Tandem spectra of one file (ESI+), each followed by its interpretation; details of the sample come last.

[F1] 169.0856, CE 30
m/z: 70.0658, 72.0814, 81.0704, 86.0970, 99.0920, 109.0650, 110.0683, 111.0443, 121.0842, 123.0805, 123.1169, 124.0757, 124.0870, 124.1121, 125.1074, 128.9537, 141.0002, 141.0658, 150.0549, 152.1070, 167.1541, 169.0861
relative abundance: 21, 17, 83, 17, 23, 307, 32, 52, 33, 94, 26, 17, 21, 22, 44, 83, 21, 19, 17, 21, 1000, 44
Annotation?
Ion C9H13O3+, likely [M+H]+ of C9H12O3; structure open. Much of the strong signal is not assigned to this ion. RT = 1.3 min

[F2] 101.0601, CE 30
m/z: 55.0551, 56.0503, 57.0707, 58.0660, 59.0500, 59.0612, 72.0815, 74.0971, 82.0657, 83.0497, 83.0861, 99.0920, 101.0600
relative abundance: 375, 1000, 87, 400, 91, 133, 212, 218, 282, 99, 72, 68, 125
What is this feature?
Ion C5H9O2+, likely [M+H]+ of C5H8O2; structure open. The spectrum may be mixed. RT = 1.4 min

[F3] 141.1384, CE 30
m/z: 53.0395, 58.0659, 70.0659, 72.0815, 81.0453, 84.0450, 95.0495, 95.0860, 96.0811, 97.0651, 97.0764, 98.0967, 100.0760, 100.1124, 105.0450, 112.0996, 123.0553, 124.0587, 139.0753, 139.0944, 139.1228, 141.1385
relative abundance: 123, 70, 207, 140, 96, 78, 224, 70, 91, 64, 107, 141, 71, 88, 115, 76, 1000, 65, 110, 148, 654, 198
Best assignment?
Ion C8H17N2+, likely [M+H]+ of C8H16N2; structure open. The spectrum may be mixed. RT = 1.4 min

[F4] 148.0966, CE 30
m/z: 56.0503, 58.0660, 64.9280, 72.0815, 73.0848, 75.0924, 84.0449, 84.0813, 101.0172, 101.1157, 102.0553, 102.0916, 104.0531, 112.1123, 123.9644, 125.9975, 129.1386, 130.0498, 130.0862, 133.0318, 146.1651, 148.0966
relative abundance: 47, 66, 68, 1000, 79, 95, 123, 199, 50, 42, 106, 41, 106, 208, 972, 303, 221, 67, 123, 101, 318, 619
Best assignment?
Ion formula C6H14NO3+; adduct and structure open. Much of the strong signal is not assigned to this ion. The spectrum may be mixed. RT = 1.4 min

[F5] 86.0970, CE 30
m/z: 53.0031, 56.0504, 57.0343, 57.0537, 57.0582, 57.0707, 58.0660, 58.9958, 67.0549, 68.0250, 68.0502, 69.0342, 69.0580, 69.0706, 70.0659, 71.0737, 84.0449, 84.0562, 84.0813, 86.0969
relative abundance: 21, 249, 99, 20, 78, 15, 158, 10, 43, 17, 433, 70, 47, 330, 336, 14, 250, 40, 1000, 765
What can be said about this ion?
Ion C5H12N+, likely [M+H]+ of C5H11N; structure open. RT = 1.5 min

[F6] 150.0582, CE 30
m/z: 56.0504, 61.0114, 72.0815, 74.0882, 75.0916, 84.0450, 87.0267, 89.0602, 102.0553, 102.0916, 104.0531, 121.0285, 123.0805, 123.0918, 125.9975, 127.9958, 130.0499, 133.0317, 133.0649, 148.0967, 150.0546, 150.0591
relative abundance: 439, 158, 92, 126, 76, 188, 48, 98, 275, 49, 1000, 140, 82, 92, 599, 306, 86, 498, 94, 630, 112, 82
ann: C3H6N+ (C2H6O2S lost), C2H5S+ (C3H7NO2 lost), C4H10N+ (CH2O2S lost), -, -, C4H6NO+ (CH6OS lost), C4H7S+ (CH5NO2 lost), C4H9O2+ (CH3NS lost), C4H8NO2+ (CH4S lost), C5H12NO+ (OS lost), C4H10NS+ (CH2O2 lost), -, -, -, -, -, -, C5H9O2S+ (NH3 lost), -, -, -, C5H12NO2S+ (precursor)
Best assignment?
[M+H]+ of C5H11NO2S; best candidate, uncertain: Methionine, CSCCC(N)C(=O)O. Class: Carboxylic acids and derivatives. RT = 1.5 min.
Candidates for C5H11NO2S [M+H]+, with the chance of each: Methionine, CSCCC(N)C(=O)O: 0.61 | not listed: 0.39

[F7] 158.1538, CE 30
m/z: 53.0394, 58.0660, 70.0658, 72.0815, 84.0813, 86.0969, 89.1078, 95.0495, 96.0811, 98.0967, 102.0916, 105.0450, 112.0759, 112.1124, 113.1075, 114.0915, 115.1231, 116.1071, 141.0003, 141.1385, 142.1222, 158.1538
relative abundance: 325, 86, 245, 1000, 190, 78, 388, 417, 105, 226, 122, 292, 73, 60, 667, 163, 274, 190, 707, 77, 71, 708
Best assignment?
Ion C9H20NO+, likely [M+H]+ of C9H19NO; structure open. The spectrum may be mixed. RT = 1.5 min

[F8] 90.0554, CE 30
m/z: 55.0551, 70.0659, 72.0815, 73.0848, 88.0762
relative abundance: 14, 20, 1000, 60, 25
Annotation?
Ion formula C3H8NO2+; adduct and structure open. Much of the strong signal is not assigned to this ion. RT = 1.5 min

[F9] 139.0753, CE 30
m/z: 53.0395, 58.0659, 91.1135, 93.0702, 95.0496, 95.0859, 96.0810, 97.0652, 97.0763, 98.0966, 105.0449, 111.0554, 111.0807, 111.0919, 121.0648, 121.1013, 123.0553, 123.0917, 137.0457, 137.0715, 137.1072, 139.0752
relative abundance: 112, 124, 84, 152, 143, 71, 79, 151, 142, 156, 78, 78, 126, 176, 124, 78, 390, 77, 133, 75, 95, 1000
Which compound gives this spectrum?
Ion C8H11O2+, likely [M+H]+ of C8H10O2; structure open. The spectrum may be mixed. RT = 1.5 min

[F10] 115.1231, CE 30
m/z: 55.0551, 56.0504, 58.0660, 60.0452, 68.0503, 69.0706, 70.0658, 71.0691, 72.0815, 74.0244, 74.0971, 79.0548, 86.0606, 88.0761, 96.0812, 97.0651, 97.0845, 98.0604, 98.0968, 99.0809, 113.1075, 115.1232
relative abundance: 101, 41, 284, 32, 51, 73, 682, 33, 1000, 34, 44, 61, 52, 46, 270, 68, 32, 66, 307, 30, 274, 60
ann: C4H7+ (C2H8N2 lost), C3H6N+ (C3H9N lost), C3H8N+ (C3H7N lost), -, -, C5H9+ (CH6N2 lost), C4H8N+ (C2H7N lost), -, C4H10N+ (C2H5N lost), -, C4H12N+ (C2H3N lost), -, -, -, -, -, -, -, C6H12N+ (NH3 lost), -, -, C6H15N2+ (precursor)
Which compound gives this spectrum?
Ion C6H15N2+, likely [M+H]+ of C6H14N2; structure open. The spectrum may be mixed. RT = 1.6 min

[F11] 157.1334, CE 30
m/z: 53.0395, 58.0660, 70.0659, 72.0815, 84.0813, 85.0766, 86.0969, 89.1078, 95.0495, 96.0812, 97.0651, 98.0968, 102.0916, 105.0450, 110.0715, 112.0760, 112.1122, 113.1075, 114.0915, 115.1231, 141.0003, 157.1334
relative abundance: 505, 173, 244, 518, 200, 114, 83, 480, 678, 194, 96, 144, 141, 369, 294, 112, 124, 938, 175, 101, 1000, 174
ann: C4H5+ (C4H12N2O lost), C3H8N+ (C5H9NO lost), C4H8N+ (C4H9NO lost), C4H10N+ (C4H7NO lost), C5H10N+ (C3H7NO lost), C4H9N2+ (C4H8O lost), C5H12N+ (C3H5NO lost), C4H13N2+ (C4H4O lost), -, C6H10N+ (C2H7NO lost), C6H9O+ (C2H8N2 lost), C6H12N+ (C2H5NO lost), C5H12NO+ (C3H5N lost), -, -, C6H10NO+ (C2H7N lost), C7H14N+ (CH3NO lost), C6H13N2+ (C2H4O lost), C6H12NO+ (C2H5N lost), C6H15N2+ (C2H2O lost), -, C8H17N2O+ (precursor)
What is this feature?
Ion C8H17N2O+, likely [M+H]+ of C8H16N2O; structure open. RT = 1.6 min

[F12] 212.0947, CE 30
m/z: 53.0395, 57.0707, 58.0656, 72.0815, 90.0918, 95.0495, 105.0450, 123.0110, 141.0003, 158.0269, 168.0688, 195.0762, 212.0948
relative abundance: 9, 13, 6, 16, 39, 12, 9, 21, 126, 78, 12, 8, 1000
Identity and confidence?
Tentative composition C7H18NO4S+. RT = 1.6 min

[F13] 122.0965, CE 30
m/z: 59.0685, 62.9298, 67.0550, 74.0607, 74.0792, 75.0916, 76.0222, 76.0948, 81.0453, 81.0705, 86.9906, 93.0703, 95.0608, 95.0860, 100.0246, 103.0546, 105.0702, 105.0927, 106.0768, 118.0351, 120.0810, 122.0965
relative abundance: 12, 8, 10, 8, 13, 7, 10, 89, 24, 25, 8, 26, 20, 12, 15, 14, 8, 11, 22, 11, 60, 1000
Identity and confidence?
Tentative composition C8H12N+. Another ion of the same compound would help confirm this. RT = 1.6 min

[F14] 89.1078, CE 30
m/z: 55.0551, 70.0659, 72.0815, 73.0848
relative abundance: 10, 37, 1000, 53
ann: -, -, C4H10N+ (NH3 lost), -
Which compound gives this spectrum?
Ion C4H13N2+, likely [M+H]+ of C4H12N2; structure open. RT = 1.6 min.
Candidates for C4H12N2 [M+H]+, with the chance of each: Putrescine, NCCCCN: 0.11 | 1,1-Dimethylethylenediamine, CN(C)CCN: 0.05 | N-Ethylethylenediamine, CCNCCN: 0.03 | not listed: 0.81

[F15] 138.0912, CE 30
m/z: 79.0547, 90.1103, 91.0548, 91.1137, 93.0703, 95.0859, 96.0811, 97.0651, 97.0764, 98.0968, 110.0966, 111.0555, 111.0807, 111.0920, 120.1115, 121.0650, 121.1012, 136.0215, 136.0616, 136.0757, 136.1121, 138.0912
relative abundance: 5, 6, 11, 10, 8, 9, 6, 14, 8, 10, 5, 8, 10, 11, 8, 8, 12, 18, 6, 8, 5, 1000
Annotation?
Ion formula C8H12NO+; adduct and structure open. RT = 1.7 min

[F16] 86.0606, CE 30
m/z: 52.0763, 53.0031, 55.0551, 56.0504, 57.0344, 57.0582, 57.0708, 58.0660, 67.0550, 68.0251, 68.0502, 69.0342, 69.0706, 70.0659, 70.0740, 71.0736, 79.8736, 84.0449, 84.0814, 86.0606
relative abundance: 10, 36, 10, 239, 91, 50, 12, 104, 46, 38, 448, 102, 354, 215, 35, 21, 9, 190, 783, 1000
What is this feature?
Neutral losses: H2O to 68.0502, CH2O to 56.0504. Low-mass fragments fit 84.0449 C4H6NO+, 70.0659 C4H8N+, 69.0342 C4H5O+, 68.0502 C4H6N+, 58.0660 C3H8N+, 57.0344 C3H5O+, 56.0504 C3H6N+. The spectrum may be mixed. RT = 1.7 min

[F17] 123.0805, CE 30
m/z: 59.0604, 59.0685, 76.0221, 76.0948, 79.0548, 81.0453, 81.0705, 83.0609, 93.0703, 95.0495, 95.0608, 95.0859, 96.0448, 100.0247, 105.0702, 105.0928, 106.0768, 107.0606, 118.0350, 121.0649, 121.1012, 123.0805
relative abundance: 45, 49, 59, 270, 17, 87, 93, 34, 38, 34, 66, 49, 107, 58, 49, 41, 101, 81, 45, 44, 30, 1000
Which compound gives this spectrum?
Tentative composition C8H11O+. Possibly formed in the source. The spectrum may be mixed. RT = 1.7 min

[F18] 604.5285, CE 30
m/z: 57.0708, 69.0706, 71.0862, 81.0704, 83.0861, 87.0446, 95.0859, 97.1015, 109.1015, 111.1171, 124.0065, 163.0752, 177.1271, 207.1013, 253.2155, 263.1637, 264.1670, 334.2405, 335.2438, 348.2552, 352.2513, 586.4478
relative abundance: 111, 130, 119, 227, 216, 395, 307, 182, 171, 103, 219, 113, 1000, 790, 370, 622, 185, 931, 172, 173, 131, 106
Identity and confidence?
Low-mass fragments fit 111.1171 C8H15+, 109.1015 C8H13+, 97.1015 C7H13+, 95.0859 C7H11+, 87.0446 C4H7O2+, 83.0861 C6H11+, 81.0704 C6H9+, 71.0862 C5H11+, 69.0706 C5H9+, 57.0708 C4H9+. RT = 1.8 min

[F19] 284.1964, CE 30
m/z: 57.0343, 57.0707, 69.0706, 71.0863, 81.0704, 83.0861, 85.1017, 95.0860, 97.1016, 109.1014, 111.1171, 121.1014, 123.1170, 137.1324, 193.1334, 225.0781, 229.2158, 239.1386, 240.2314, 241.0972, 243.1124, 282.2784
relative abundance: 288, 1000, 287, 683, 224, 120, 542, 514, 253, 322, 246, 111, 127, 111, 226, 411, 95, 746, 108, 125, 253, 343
ann: C3H5O+, C4H9+, C5H9+, C5H11+, C6H9+, C6H11+, C6H13+ (C8H13N3O3 lost), C7H11+ (C7H15N3O3 lost), C7H13+ (C7H13N3O3 lost), C8H13+ (C6H13N3O3 lost), C8H15+ (C6H11N3O3 lost), C9H13+ (C5H13N3O3 lost), C9H15+ (C5H11N3O3 lost), C10H17+ (C4H9N3O3 lost), C11H17N2O+ (C3H9NO2 lost), -, -, C12H19N2O3+ (C2H7N lost), -, -, -, -
Which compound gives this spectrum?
Tentative composition C14H26N3O3+. A better scan would help confirm this. RT = 1.8 min

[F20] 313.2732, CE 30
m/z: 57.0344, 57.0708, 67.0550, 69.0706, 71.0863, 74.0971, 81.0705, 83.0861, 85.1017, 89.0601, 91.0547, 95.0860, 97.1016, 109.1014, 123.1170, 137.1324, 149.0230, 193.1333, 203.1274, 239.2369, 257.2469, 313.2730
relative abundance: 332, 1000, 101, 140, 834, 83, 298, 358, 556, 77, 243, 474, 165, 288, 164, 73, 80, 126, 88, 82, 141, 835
ann: C3H5O+, C4H9+, C5H7+, C5H9+, C5H11+, -, C6H9+, C6H11+, C6H13+, -, C7H7+, C7H11+, C7H13+, C8H13+, C9H15+ (C10H22O3 lost), C10H17+ (C9H20O3 lost), -, -, -, C16H31O+ (C3H6O2 lost), C16H33O2+ (C3H4O lost), C19H37O3+ (precursor)
Best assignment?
Likely the lipid MG 16:0 (C19H38O4, [M+H-H2O]+). RT = 1.8 min

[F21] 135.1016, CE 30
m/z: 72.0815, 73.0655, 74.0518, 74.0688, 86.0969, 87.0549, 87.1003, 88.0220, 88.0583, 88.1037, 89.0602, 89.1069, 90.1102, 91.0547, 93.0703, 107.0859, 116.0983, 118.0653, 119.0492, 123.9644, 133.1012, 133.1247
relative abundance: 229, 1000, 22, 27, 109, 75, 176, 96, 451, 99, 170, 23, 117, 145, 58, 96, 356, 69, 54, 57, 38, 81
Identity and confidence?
Low-mass fragments fit 86.0969 C5H12N+, 73.0655 C4H9O+, 72.0815 C4H10N+. RT = 1.8 min

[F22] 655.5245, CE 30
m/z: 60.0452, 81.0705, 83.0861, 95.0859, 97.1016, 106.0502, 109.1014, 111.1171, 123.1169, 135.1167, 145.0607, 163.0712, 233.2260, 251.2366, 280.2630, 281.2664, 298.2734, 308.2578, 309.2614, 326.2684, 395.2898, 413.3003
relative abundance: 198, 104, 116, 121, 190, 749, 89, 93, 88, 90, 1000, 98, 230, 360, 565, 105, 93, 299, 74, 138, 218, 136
ann: C2H6NO+, C6H9+, C6H11+, C7H11+, C7H13+, C3H8NO3+, C8H13+, C8H15+, C9H15+, C10H15+, C5H9N2O3+, C5H11N2O4+, C17H29+, C17H31O+, C18H34NO+, -, C18H36NO2+, C19H34NO2+, -, C19H36NO3+, C22H39N2O4+, C22H41N2O5+
Identity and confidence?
Ion C37H71N2O7+, likely [M+H]+ of C37H70N2O7; structure open. RT = 1.8 min.
Candidates for C37H70N2O7 [M+H]+, with the chance of each: CC(C)CCCCCCCCCCCC(=O)OC(CCCCCCCCCCCC(C)C)CC(=O)NCC(=O)NC(CO)C(=O)O: 0.30 | NAGlySer 15:0/17:0, CCCCCCCCCCCCCCC(=O)OC(CCCCCCCC)CCCCCCCC(=O)NCC(=O)NC(CO)C(=O)O: 0.03 | not listed: 0.67

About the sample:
Organism or sample type: Mus musculus gut microbiota
Acquired on: Thermo Q Exactive Orbitrap
Study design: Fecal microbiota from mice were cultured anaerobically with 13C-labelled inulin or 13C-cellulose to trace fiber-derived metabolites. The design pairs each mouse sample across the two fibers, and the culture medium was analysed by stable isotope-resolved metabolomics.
Material: culture medium of fecal microbiota
Treatment: 13C-cellulose
Time: 24 h
Method: HILIC positive mode
Dose: 4 g/L
Study: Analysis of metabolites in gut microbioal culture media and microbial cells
